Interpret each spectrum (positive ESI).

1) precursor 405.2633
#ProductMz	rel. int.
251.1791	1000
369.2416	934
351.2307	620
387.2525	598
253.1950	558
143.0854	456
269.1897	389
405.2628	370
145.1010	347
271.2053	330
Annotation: The ion is C24H37O5+. Class: Steroids and steroid derivatives. RT 5.3 min.
Annotated peaks: 405.2628 C24H37O5+ (precursor); 387.2525 C24H35O4+ loss of H2O; 369.2416 C24H33O3+ loss of 2 H2O; 351.2307 C24H31O2+ loss of 3 H2O; 271.2053 C19H27O+; 269.1897 C19H25O+; 253.1950 C19H25+; 145.1010 C11H13+; 143.0854 C11H11+

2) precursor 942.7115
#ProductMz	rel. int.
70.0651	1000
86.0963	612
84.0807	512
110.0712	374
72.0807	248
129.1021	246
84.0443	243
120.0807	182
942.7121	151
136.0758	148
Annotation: Low-mass fragments fit 136.0758 C8H10NO+, 129.1021 C6H13N2O+, 120.0807 C8H10N+, 110.0712 C5H8N3+, 86.0963 C5H12N+, 84.0807 C5H10N+, 84.0443 C4H6NO+, 72.0807 C4H10N+, 70.0651 C4H8N+. Often a marker: 120.0807 (phenylalanine immonium), 110.0712 (histidine immonium), 86.0963 (leucine or isoleucine immonium); isomers are possible. RT 5.3 min.

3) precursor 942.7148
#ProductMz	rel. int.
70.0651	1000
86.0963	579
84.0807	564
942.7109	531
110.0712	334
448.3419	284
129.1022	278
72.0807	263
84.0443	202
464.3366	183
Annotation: Low-mass fragments fit 129.1022 C6H13N2O+, 110.0712 C5H8N3+, 86.0963 C5H12N+, 84.0807 C5H10N+, 84.0443 C4H6NO+, 72.0807 C4H10N+, 70.0651 C4H8N+. Often a marker: 110.0712 (histidine immonium), 86.0963 (leucine or isoleucine immonium), 84.0807 (lysine or pipecolate immonium); isomers are possible. RT 5.4 min.

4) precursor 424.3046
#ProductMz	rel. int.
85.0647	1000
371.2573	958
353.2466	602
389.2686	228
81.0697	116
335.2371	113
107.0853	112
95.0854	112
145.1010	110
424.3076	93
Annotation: Tentatively 3-Dehydrocholic acid, CC(CCC(=O)O)C1CCC2C3C(O)CC4CC(=O)CCC4(C)C3CC(O)C12C (C24H38O5, [M+NH4]+). RT 5.4 min.
Chance of each structure for C24H38O5 [M+NH4]+: 3-Dehydrocholic acid, CC(CCC(=O)O)C1CCC2C3C(O)CC4CC(=O)CCC4(C)C3CC(O)C12C (0.50); 6alpha,7alpha-Dihydroxy-3-oxo-5beta-cholan-24-oic Acid, CC(CCC(=O)O)C1CCC2C3C(O)C(O)C4CC(=O)CCC4(C)C3CCC12C (0.06); 6beta,12alpha-Dihydroxy-3-oxo-5beta-cholan-24-oic Acid, CC(CCC(=O)O)C1CCC2C3CC(O)C4CC(=O)CCC4(C)C3CC(O)C12C (0.05); CC(CCC(=O)O)C1CCC2C3CCC4CC(O)CC(=O)C4(C)C3CC(O)C12C (0.05); other (0.34)
Annotated peaks: 424.3076 C24H42NO5+ (precursor); 389.2686 C24H37O4+ loss of H2O + NH3; 371.2573 C24H35O3+ loss of 2 H2O + NH3; 353.2466 C24H33O2+ loss of H9NO3; 335.2371 C24H31O+ loss of H11NO4; 145.1010 C11H13+; 107.0853 C8H11+; 95.0854 C7H11+; 85.0647 C5H9O+; 81.0697 C6H9+

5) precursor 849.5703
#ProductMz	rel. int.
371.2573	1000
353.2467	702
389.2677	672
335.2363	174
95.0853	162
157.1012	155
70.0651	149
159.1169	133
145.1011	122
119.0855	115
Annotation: Low-mass fragments fit 159.1169 C12H15+, 157.1012 C12H13+, 145.1011 C11H13+, 119.0855 C9H11+, 95.0853 C7H11+, 70.0651 C4H8N+. RT 5.4 min.

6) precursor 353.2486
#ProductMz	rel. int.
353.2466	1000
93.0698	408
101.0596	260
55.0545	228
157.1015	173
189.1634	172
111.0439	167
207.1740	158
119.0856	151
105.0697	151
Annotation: Best ion formula, uncertain: C24H33O2+. RT 5.5 min.
Annotated peaks: 353.2466 C24H33O2+ (precursor); 207.1740 C14H23O+; 189.1634 C14H21+; 157.1015 C12H13+; 119.0856 C9H11+; 111.0439 C6H7O2+; 105.0697 C8H9+; 101.0596 C5H9O2+; 93.0698 C7H9+; 55.0545 C4H7+

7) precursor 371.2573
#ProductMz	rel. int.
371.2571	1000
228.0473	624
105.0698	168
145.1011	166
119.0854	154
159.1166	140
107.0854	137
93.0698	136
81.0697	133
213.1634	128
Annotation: Low-mass fragments fit 159.1166 C12H15+, 145.1011 C11H13+, 119.0854 C9H11+, 107.0854 C8H11+, 105.0698 C8H9+, 93.0698 C7H9+, 81.0697 C6H9+. RT 5.5 min.

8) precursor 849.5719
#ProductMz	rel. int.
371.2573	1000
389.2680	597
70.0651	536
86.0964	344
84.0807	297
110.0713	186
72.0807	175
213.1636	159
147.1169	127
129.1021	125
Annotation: Low-mass fragments fit 147.1169 C11H15+, 129.1021 C6H13N2O+, 110.0713 C5H8N3+, 86.0964 C5H12N+, 84.0807 C5H10N+, 72.0807 C4H10N+, 70.0651 C4H8N+. Often a marker: 110.0713 (histidine immonium), 86.0964 (leucine or isoleucine immonium), 84.0807 (lysine or pipecolate immonium); isomers are possible. RT 5.5 min.

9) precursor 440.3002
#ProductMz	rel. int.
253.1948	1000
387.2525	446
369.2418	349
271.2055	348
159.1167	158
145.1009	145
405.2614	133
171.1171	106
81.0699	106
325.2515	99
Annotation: Likely formula C24H38O6 ([M+NH4]+, ion C24H42NO6+). RT 5.6 min.

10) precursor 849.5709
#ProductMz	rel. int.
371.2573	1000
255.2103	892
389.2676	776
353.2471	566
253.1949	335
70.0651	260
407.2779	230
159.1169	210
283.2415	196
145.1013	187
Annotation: Low-mass fragments fit 159.1169 C12H15+, 145.1013 C11H13+, 70.0651 C4H8N+. Often a marker: 70.0651 (proline immonium); isomers are possible. RT 5.6 min.

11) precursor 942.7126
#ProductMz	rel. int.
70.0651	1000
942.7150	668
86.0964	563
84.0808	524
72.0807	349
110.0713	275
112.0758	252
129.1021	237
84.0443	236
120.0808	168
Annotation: Low-mass fragments fit 129.1021 C6H13N2O+, 120.0808 C8H10N+, 112.0758 C6H10NO+, 110.0713 C5H8N3+, 86.0964 C5H12N+, 84.0808 C5H10N+, 84.0443 C4H6NO+, 72.0807 C4H10N+, 70.0651 C4H8N+. Often a marker: 120.0808 (phenylalanine immonium), 110.0713 (histidine immonium), 86.0964 (leucine or isoleucine immonium); isomers are possible. RT 5.7 min.

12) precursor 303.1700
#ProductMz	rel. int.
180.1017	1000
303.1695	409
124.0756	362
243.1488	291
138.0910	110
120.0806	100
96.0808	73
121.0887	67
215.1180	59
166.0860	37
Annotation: Tentatively CCC1=C(C)C(=O)NC1=Cc1[nH]c(C)c(CCC(=O)O)c1C or a related isomer (C17H22N2O3, [M+H]+). RT 5.7 min.
Chance of each structure for C17H22N2O3 [M+H]+: CCC1=C(C)C(=O)NC1=Cc1[nH]c(C)c(CCC(=O)O)c1C (0.36); CCC1=C(CC)C(=Cc2[nH]cc(CCC(=O)O)c2C)NC1=O (0.03); other (0.61)
Annotated peaks: 303.1695 C17H23N2O3+ (precursor); 243.1488 C15H19N2O+ loss of C2H4O2; 215.1180 C13H15N2O+ loss of C4H8O2; 180.1017 C10H14NO2+; 138.0910 C8H12NO+; 124.0756 C7H10NO+; 120.0806 C8H10N+; 96.0808 C6H10N+

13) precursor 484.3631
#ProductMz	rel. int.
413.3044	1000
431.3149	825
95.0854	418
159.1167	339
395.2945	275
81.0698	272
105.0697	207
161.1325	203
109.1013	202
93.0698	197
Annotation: Likely formula C27H46O6 ([M+NH4]+, ion C27H50NO6+). RT 5.7 min.
Chance of each structure for C27H46O6 [M+NH4]+: CC(CCC(O)C(C)C(=O)O)C1CCC2C3C(O)CC4CC(O)CCC4(C)C3CC(O)C12C (0.16); CC(CCCC(CO)C(=O)O)C1CCC2C3C(O)CC4CC(O)CCC4(C)C3CC(O)C12C (0.15); CC(CC(O)CC(C)C1CCC2C3C(O)CC4CC(O)CCC4(C)C3CC(O)C12C)C(=O)O (0.09); CC(CCCC(C)C1CCC2C3C(O)C(O)C4CC(O)CCC4(C)C3CC(O)C12C)C(=O)O (0.04); CC(CCC(O)C(C)C1CCC2C3C(O)CC4CC(O)CCC4(C)C3CC(O)C12C)C(=O)O (0.03); other (0.53)
Annotated peaks: 431.3149 C27H43O4+ loss of 2 H2O + NH3; 413.3044 C27H41O3+ loss of H9NO3; 395.2945 C27H39O2+ loss of H11NO4; 161.1325 C12H17+; 159.1167 C12H15+; 109.1013 C8H13+; 105.0697 C8H9+; 95.0854 C7H11+; 93.0698 C7H9+; 81.0698 C6H9+

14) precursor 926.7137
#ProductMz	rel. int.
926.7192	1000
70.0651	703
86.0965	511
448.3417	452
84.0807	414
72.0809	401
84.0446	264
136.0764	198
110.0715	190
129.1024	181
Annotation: Low-mass fragments fit 129.1024 C6H13N2O+, 110.0715 C5H8N3+, 86.0965 C5H12N+, 84.0807 C5H10N+, 84.0446 C4H6NO+, 72.0809 C4H10N+, 70.0651 C4H8N+. Often a marker: 110.0715 (histidine immonium), 86.0965 (leucine or isoleucine immonium), 84.0807 (lysine or pipecolate immonium); isomers are possible. RT 5.7 min.

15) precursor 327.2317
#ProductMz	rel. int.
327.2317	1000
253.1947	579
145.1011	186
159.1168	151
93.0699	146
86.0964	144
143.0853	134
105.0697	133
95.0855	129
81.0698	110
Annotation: Low-mass fragments fit 159.1168 C12H15+, 145.1011 C11H13+, 143.0853 C11H11+, 105.0697 C8H9+, 95.0855 C7H11+, 93.0699 C7H9+, 86.0964 C5H12N+, 81.0698 C6H9+. Often a marker: 86.0964 (leucine or isoleucine immonium); isomers are possible. RT 5.8 min.

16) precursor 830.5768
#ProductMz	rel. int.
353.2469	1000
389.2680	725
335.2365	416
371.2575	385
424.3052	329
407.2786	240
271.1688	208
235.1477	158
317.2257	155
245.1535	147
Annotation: Tentatively 3-Dehydrocholic acid, CC(CCC(=O)O)C1CCC2C3C(O)CC4CC(=O)CCC4(C)C3CC(O)C12C (C24H38O5, [2M+NH4]+). Another ion of the same compound would help confirm this. RT 5.8 min.
Annotated peaks: 424.3052 C24H42NO5+; 407.2786 C24H39O5+; 389.2680 C24H37O4+; 371.2575 C24H35O3+; 353.2469 C24H33O2+; 335.2365 C24H31O+; 317.2257 C24H29+; 271.1688 C18H23O2+; 245.1535 C16H21O2+; 235.1477 C18H19+

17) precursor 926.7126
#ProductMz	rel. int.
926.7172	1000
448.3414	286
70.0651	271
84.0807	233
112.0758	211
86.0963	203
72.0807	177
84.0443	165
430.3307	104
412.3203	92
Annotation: Low-mass fragments fit 112.0758 C6H10NO+, 86.0963 C5H12N+, 84.0807 C5H10N+, 84.0443 C4H6NO+, 72.0807 C4H10N+, 70.0651 C4H8N+. Often a marker: 86.0963 (leucine or isoleucine immonium), 84.0807 (lysine or pipecolate immonium), 84.0443 (glutamate or glutamine fragment); isomers are possible. RT 5.8 min.

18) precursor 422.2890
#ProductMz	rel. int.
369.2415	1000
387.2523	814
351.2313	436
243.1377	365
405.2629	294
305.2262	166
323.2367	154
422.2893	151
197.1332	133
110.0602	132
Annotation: Tentatively 3a-7,12-diketo-cholanic-acid, CC(CCC(=O)O)C1CCC2C3C(=O)CC4CC(O)CCC4(C)C3CC(=O)C12C or a related isomer (C24H36O5, [M+NH4]+). RT 5.8 min.
Chance of each structure for C24H36O5 [M+NH4]+: 3a-7,12-diketo-cholanic-acid, CC(CCC(=O)O)C1CCC2C3C(=O)CC4CC(O)CCC4(C)C3CC(=O)C12C (0.46); other (0.54)
Annotated peaks: 422.2893 C24H40NO5+ (precursor); 405.2629 C24H37O5+ loss of NH3; 387.2523 C24H35O4+ loss of H2O + NH3; 369.2415 C24H33O3+ loss of 2 H2O + NH3; 351.2313 C24H31O2+ loss of H9NO3; 323.2367 C23H31O+ loss of CH9NO4; 305.2262 C23H29+; 197.1332 C15H17+

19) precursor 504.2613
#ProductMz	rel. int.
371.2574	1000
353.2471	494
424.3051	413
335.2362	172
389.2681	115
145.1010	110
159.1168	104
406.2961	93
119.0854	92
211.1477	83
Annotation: The ion is C24H42NO8S+. RT 5.8 min.

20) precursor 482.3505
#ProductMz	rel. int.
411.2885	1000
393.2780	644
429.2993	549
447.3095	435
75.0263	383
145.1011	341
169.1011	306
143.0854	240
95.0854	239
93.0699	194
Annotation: Low-mass fragments fit 169.1011 C13H13+, 145.1011 C11H13+, 143.0854 C11H11+, 95.0854 C7H11+, 93.0699 C7H9+. RT 5.8 min.

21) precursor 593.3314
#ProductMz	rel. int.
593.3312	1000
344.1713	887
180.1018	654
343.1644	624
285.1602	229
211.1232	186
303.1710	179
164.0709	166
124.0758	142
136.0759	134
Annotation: Likely formula C33H44N4O6 ([M+H]+, ion C33H45N4O6+). RT 5.8 min.
Chance of each structure for C33H44N4O6 [M+H]+: CCC1=C(C)C(CC2=NC(=Cc3[nH]c(CC4NC(=O)C(C)C4CC)c(C)c3CCC(=O)O)C(CCC(=O)O)=C2C)NC1=O (in silico) (0.17); other (0.83)
Annotated peaks: 593.3312 C33H45N4O6+ (precursor); 343.1644 C19H23N2O4+; 303.1710 C17H23N2O3+; 285.1602 C17H21N2O2+; 211.1232 C14H15N2+; 180.1018 C10H14NO2+; 164.0709 C9H10NO2+; 136.0759 C8H10NO+; 124.0758 C7H10NO+

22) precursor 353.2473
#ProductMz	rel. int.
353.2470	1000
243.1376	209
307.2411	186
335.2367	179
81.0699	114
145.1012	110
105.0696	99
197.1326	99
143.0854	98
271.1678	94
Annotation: Neutral losses: H2O to 335.2367, CH2O2 to 307.2411. Low-mass fragments fit 145.1012 C11H13+, 143.0854 C11H11+, 105.0696 C8H9+, 81.0699 C6H9+. RT 5.9 min.

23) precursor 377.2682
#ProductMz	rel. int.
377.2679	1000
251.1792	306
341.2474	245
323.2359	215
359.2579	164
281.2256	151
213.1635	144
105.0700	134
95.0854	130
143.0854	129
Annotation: The ion is C23H37O4+. RT 5.9 min.
Annotated peaks: 377.2679 C23H37O4+ (precursor); 359.2579 C23H35O3+ loss of H2O; 341.2474 C23H33O2+ loss of 2 H2O; 323.2359 C23H31O+ loss of 3 H2O; 281.2256 C21H29+ loss of C2H8O4; 213.1635 C16H21+; 143.0854 C11H11+; 105.0700 C8H9+; 95.0854 C7H11+

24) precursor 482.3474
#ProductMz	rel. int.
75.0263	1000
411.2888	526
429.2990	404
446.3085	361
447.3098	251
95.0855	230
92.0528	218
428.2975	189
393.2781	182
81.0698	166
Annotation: Likely formula C27H44O6 ([M+NH4]+, ion C27H48NO6+). This scan alone may not settle the call. RT 5.9 min.
Annotated peaks: 447.3098 C27H43O5+ loss of H2O + NH3; 429.2990 C27H41O4+ loss of 2 H2O + NH3; 411.2888 C27H39O3+ loss of H9NO3; 393.2781 C27H37O2+ loss of H11NO4; 95.0855 C7H11+; 81.0698 C6H9+

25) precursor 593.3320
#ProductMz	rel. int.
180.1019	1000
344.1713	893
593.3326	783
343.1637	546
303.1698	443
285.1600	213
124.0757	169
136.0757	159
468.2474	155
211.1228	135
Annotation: Tentatively Urobilinogen, CCC1=C(C)C(Cc2[nH]c(Cc3[nH]c(CC4NC(=O)C(C)=C4CC)c(C)c3CCC(=O)O)c(CCC(=O)O)c2C)NC1=O (C33H44N4O6, [M+H]+). Class: Tetrapyrroles and derivatives. RT 5.9 min.
Chance of each structure for C33H44N4O6 [M+H]+: Urobilinogen, CCC1=C(C)C(Cc2[nH]c(Cc3[nH]c(CC4NC(=O)C(C)=C4CC)c(C)c3CCC(=O)O)c(CCC(=O)O)c2C)NC1=O (0.67); CCC1=C(C)C(Cc2[nH]c(Cc3[nH]c(CC4NC(=O)C(CC)=C4C)c(C)c3CCC(=O)O)c(CCC(=O)O)c2C)NC1=O (0.06); other (0.27)
Annotated peaks: 593.3326 C33H45N4O6+ (precursor); 468.2474 C26H34N3O5+; 343.1637 C19H23N2O4+; 303.1698 C17H23N2O3+; 285.1600 C17H21N2O2+; 211.1228 C14H15N2+; 180.1019 C10H14NO2+; 136.0757 C8H10NO+; 124.0757 C7H10NO+

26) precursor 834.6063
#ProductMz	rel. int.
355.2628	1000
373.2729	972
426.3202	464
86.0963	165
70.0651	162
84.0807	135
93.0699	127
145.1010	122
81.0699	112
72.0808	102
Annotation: Likely cholic acid, CC(CCC(=O)O)C1CCC2C3C(O)CC4CC(O)CCC4(C)C3CC(O)C12C or a close isomer (C24H40O5, [2M+NH4]+). Another ion of the same compound would help confirm this. RT 5.9 min.
Annotated peaks: 426.3202 C24H44NO5+; 373.2729 C24H37O3+; 355.2628 C24H35O2+; 145.1010 C11H13+; 93.0699 C7H9+; 86.0963 C5H12N+; 84.0807 C5H10N+; 81.0699 C6H9+; 72.0808 C4H10N+; 70.0651 C4H8N+

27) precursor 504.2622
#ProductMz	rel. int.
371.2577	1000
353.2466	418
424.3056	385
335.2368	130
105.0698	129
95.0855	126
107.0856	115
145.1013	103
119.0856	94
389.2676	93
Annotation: The ion is C24H42NO8S+. RT 5.9 min.

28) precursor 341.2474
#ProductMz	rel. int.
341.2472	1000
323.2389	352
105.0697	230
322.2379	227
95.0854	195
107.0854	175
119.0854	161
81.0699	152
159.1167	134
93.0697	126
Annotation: The ion is C23H33O2+. RT 5.9 min.
Chance of each structure for C23H36O4 [M+H-2H2O]+: CC(CC(=O)O)C1CCC2C3C=CC4CC(O)CCC4(C)C3CC(O)C12C (0.10); CC(CC(=O)O)C1C=CC2C3C(O)CC4CC(O)CCC4(C)C3CCC12C (in silico) (0.05); other (0.85)
Annotated peaks: 341.2472 C23H33O2+ (precursor); 159.1167 C12H15+; 119.0854 C9H11+; 107.0854 C8H11+; 105.0697 C8H9+; 95.0854 C7H11+; 93.0697 C7H9+; 81.0699 C6H9+

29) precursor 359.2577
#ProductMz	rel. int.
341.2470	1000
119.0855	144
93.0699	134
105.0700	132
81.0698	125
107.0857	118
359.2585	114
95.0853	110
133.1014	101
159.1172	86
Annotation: Tentatively Norcholic acid, CC(CC(=O)O)C1CCC2C3C(O)CC4CC(O)CCC4(C)C3CC(O)C12C or a related isomer (C23H38O5, [M+H-2H2O]+). RT 5.9 min.
Chance of each structure for C23H38O5 [M+H-2H2O]+: Norcholic acid, CC(CC(=O)O)C1CCC2C3C(O)CC4CC(O)CCC4(C)C3CC(O)C12C (0.10); Noravicholic acid, CC(CC(=O)O)C1C(O)CC2C3C(O)CC4CC(O)CCC4(C)C3CCC21C (0.07); other (0.83)
Annotated peaks: 359.2585 C23H35O3+ (precursor); 341.2470 C23H33O2+ loss of H2O; 159.1172 C12H15+; 133.1014 C10H13+; 119.0855 C9H11+; 107.0857 C8H11+; 105.0700 C8H9+; 95.0853 C7H11+; 93.0699 C7H9+; 81.0698 C6H9+

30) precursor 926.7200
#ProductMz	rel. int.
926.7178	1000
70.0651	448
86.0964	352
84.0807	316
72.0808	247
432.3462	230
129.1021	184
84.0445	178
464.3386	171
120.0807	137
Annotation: Low-mass fragments fit 129.1021 C6H13N2O+, 120.0807 C8H10N+, 86.0964 C5H12N+, 84.0807 C5H10N+, 84.0445 C4H6NO+, 72.0808 C4H10N+, 70.0651 C4H8N+. Often a marker: 120.0807 (phenylalanine immonium), 86.0964 (leucine or isoleucine immonium), 84.0807 (lysine or pipecolate immonium); isomers are possible. RT 5.9 min.

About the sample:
Sample origin: Mus musculus
Instrument: Q Exactive
Run details: material: cecum; extract: 70% methanol
Project: BAAT knockout mouse metabolome
